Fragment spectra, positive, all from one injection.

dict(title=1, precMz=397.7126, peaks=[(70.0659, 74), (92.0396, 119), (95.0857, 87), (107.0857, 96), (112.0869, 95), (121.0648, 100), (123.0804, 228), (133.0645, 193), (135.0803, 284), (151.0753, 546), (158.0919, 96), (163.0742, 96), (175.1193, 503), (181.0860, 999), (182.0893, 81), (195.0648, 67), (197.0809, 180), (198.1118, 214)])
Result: Small ions: 112.0869 C5H10N3+, 107.0857 C8H11+, 95.0857 C7H11+, 70.0659 C4H8N+. Eluted at 10.4 min.

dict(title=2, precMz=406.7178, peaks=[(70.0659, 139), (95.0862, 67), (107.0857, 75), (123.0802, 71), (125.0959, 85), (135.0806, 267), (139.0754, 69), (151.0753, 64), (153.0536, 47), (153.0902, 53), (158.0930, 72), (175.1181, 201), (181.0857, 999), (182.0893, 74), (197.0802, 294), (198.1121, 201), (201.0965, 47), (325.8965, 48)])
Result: Small ions: 135.0806 C9H11O+, 107.0857 C8H11+, 95.0862 C7H11+, 70.0659 C4H8N+. Eluted at 10.4 min.

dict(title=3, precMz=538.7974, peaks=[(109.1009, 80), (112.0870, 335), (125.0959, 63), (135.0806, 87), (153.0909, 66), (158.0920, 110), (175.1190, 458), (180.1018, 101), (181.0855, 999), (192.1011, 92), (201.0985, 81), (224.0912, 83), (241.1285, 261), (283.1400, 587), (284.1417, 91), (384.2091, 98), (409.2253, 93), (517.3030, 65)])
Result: Small ions: 112.0870 C5H10N3+, 109.1009 C8H13+. Eluted at 10.4 min.

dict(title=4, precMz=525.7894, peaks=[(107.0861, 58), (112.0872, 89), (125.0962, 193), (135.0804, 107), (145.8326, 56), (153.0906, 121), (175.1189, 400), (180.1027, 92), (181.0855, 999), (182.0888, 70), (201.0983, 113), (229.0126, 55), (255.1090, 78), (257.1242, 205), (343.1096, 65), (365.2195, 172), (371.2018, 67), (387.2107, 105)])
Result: Small ions: 112.0872 C5H10N3+, 107.0861 C8H11+. Eluted at 10.4 min.

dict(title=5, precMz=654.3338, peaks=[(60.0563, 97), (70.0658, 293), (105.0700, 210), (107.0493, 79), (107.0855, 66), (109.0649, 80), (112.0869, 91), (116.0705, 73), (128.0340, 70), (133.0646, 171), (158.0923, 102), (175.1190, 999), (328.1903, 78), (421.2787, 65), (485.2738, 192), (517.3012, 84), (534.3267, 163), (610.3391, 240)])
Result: Small ions: 158.0923 C6H12N3O2+, 112.0869 C5H10N3+, 109.0649 C7H9O+, 105.0700 C8H9+, 70.0658 C4H8N+. Commonly read as 70.0658 (proline immonium), though other structures fit. Eluted at 10.4 min.

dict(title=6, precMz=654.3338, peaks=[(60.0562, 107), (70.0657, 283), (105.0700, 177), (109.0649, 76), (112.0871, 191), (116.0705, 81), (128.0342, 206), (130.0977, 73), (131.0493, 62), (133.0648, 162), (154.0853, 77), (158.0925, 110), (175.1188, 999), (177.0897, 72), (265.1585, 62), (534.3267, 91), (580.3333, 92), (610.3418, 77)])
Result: Small ions: 158.0925 C6H12N3O2+, 128.0342 C5H6NO3+, 112.0871 C5H10N3+, 105.0700 C8H9+, 70.0657 C4H8N+. Commonly read as 70.0657 (proline immonium), though other structures fit. Eluted at 10.4 min.

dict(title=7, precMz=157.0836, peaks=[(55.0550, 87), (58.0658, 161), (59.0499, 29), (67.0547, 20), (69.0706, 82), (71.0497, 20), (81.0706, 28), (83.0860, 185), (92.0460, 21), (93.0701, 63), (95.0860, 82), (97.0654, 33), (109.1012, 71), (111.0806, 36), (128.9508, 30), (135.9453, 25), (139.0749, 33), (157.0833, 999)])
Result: Neutral losses: H2O to 139.0749. Small ions: 59.0499 C3H7O+. Eluted at 10.4 min.

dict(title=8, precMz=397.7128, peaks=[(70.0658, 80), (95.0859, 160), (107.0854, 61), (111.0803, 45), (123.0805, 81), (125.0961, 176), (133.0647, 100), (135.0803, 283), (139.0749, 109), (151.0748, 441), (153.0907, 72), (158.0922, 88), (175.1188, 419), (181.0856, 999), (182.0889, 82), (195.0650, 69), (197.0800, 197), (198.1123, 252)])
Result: Small ions: 158.0922 C6H12N3O2+, 107.0854 C8H11+, 95.0859 C7H11+, 70.0658 C4H8N+. Eluted at 10.4 min.

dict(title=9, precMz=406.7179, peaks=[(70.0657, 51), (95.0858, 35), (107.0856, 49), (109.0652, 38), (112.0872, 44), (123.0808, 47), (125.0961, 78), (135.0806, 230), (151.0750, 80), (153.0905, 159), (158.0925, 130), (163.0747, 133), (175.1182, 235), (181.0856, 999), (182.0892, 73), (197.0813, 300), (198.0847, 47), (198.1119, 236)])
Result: Small ions: 158.0925 C6H12N3O2+, 135.0806 C9H11O+, 70.0657 C4H8N+. Eluted at 10.4 min.

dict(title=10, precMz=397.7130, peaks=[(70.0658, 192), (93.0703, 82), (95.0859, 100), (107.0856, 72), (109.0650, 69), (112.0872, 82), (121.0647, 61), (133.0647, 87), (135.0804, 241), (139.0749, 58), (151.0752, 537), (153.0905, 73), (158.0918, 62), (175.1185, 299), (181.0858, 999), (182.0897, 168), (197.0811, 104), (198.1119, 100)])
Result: Small ions: 112.0872 C5H10N3+, 107.0856 C8H11+, 95.0859 C7H11+, 93.0703 C7H9+, 70.0658 C4H8N+. Commonly read as 70.0658 (proline immonium), though other structures fit. Eluted at 10.4 min.

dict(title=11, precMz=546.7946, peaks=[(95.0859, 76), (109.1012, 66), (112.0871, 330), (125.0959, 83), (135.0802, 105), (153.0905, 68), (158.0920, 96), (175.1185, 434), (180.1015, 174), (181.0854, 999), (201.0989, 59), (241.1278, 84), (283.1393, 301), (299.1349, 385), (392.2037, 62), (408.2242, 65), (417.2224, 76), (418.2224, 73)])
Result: Small ions: 112.0871 C5H10N3+, 109.1012 C8H13+, 95.0859 C7H11+. Eluted at 10.4 min.

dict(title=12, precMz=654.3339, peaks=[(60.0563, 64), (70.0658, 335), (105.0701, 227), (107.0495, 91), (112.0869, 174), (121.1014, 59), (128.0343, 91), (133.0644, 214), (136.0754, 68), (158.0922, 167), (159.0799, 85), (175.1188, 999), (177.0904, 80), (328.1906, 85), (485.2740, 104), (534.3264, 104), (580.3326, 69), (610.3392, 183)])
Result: Small ions: 158.0922 C6H12N3O2+, 128.0343 C5H6NO3+, 112.0869 C5H10N3+, 105.0701 C8H9+, 70.0658 C4H8N+. Commonly read as 70.0658 (proline immonium), though other structures fit. Eluted at 10.4 min.

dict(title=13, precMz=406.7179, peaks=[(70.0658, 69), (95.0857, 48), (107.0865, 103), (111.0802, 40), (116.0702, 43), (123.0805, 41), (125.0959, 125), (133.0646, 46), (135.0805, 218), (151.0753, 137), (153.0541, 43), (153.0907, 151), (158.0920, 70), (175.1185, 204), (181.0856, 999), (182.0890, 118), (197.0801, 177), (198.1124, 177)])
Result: Small ions: 107.0865 C8H11+, 70.0658 C4H8N+. Eluted at 10.4 min.

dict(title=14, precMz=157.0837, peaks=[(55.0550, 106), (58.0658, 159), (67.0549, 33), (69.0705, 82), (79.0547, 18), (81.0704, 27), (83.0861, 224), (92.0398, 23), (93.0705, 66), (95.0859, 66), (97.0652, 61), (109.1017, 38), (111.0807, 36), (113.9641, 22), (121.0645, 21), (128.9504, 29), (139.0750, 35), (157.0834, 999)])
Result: Neutral losses: H2O to 139.0750. Eluted at 10.4 min.

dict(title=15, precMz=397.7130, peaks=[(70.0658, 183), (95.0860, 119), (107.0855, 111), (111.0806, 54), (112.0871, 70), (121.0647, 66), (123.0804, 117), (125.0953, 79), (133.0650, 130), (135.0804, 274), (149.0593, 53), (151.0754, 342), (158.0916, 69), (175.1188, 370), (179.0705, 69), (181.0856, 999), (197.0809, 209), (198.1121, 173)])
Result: Small ions: 112.0871 C5H10N3+, 111.0806 C7H11O+, 107.0855 C8H11+, 95.0860 C7H11+, 70.0658 C4H8N+. Commonly read as 70.0658 (proline immonium), though other structures fit. Eluted at 10.4 min.

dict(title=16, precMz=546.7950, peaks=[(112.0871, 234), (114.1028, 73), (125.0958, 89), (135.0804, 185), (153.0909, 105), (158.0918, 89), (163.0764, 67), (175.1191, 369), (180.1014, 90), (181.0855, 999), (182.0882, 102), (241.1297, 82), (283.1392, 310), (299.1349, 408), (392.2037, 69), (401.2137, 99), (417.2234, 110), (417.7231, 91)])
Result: Small ions: 114.1028 C5H12N3+, 112.0871 C5H10N3+. Eluted at 10.4 min.

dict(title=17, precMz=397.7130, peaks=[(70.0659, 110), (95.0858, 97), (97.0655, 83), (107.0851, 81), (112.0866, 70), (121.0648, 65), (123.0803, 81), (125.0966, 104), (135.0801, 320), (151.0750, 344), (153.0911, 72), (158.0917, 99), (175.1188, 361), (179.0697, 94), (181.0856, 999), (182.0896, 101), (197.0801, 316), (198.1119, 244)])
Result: Small ions: 125.0966 C8H13O+, 107.0851 C8H11+, 97.0655 C6H9O+, 95.0858 C7H11+, 70.0659 C4H8N+. Eluted at 10.4 min.

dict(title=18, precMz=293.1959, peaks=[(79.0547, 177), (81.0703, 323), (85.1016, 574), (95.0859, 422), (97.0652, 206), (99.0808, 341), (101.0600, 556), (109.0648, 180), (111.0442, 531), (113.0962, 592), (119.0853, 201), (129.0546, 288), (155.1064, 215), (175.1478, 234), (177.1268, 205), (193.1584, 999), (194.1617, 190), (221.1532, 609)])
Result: Ion formula probably C14H29O6+. (p = 0.63). Eluted at 10.4 min.

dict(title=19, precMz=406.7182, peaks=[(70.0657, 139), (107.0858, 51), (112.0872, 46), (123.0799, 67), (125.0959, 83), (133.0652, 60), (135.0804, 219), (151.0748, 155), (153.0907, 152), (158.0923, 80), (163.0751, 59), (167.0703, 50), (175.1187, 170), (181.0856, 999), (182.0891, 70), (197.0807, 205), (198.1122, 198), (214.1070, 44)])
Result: Small ions: 158.0923 C6H12N3O2+, 107.0858 C8H11+, 70.0657 C4H8N+. Eluted at 10.4 min.

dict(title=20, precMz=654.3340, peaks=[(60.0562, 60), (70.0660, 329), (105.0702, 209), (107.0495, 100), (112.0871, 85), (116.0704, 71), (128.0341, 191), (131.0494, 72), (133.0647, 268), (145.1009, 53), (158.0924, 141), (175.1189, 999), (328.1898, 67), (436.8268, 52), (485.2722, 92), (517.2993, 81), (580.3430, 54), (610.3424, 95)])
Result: Small ions: 158.0924 C6H12N3O2+, 128.0341 C5H6NO3+, 107.0495 C7H7O+, 105.0702 C8H9+, 70.0660 C4H8N+. Commonly read as 70.0660 (proline immonium), though other structures fit. Eluted at 10.4 min.

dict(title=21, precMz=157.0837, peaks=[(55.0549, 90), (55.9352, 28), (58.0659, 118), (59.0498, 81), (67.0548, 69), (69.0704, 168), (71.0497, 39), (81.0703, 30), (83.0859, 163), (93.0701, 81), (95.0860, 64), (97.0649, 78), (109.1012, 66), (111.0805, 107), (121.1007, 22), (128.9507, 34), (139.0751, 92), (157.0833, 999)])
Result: Small ions: 59.0498 C3H7O+. Eluted at 10.4 min.

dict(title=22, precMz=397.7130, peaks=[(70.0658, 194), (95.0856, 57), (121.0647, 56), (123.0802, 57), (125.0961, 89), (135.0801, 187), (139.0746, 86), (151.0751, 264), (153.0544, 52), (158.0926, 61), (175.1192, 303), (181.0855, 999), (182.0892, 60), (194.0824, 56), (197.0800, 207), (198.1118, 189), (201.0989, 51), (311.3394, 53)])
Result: Small ions: 158.0926 C6H12N3O2+, 95.0856 C7H11+, 70.0658 C4H8N+. Commonly read as 70.0658 (proline immonium), though other structures fit. Eluted at 10.4 min.

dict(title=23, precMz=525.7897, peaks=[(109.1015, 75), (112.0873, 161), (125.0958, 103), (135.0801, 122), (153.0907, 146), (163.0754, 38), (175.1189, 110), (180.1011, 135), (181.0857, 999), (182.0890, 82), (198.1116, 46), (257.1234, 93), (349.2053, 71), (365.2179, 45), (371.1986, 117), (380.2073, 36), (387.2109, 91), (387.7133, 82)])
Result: Small ions: 112.0873 C5H10N3+, 109.1015 C8H13+. Eluted at 10.4 min.

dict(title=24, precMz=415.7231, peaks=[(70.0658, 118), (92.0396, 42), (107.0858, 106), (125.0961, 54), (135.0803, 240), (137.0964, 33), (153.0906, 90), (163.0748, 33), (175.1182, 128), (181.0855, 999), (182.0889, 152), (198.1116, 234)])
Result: Small ions: 107.0858 C8H11+, 70.0658 C4H8N+. Eluted at 10.4 min.

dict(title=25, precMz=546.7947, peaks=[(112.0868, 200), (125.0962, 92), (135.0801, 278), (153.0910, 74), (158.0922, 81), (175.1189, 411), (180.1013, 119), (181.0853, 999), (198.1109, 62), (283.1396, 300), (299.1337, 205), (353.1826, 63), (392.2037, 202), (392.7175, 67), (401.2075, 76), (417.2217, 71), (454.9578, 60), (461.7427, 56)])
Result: Small ions: 158.0922 C6H12N3O2+, 112.0868 C5H10N3+. Eluted at 10.4 min.

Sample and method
Instrument: Q Exactive
Preparation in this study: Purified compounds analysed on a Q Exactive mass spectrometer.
Method: Q Exactive
Run type: standard
Title: Theonella swinhoei standards
MassIVE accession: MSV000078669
